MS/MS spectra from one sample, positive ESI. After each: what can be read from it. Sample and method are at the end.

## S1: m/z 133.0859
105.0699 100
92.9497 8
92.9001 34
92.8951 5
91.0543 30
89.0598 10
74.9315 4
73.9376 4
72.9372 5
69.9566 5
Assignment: The ion is C6H13O3+. A better scan would help confirm this. Some main peaks are unassigned, so the spectrum may be mixed. Elutes at 3.2 min.

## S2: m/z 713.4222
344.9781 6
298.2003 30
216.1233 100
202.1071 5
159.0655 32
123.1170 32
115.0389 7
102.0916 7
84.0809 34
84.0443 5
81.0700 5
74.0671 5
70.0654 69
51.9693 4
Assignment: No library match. Ranked ion formulas (unconfirmed): C36H61N2O12+ (score 0.35, explains 89%). Small ions: 159.0655 C7H11O4+, 123.1170 C9H15+, 115.0389 C5H7O3+, 102.0916 C5H12NO+, 84.0809 C5H10N+, 84.0443 C4H6NO+, 81.0700 C6H9+, 70.0654 C4H8N+. Often a marker: 84.0809 (lysine or pipecolate immonium), 70.0654 (proline immonium); isomers are possible. Elutes at 3.2 min.

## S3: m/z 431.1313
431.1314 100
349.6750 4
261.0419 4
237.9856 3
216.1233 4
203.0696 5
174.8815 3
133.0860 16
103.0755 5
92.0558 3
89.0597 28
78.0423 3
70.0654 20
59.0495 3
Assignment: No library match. No confident formula. Small ions: 133.0860 C6H13O3+, 103.0755 C5H11O2+, 89.0597 C4H9O2+, 70.0654 C4H8N+, 59.0495 C3H7O+. Often a marker: 133.0860 (polyethylene glycol unit), 89.0597 (polyethylene glycol unit), 70.0654 (proline immonium); isomers are possible. Elutes at 3.2 min.

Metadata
Species: Homo sapiens
MS platform: Q Exactive
Study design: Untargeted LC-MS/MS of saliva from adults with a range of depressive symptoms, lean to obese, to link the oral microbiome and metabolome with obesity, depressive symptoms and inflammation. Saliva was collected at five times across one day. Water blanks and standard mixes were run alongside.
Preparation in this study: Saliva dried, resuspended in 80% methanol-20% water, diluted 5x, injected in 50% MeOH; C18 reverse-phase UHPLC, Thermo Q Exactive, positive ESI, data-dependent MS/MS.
Extract: 80% methanol
Material: saliva
Time: 10:00 h
Project: SEED - Saliva Dataset
MassIVE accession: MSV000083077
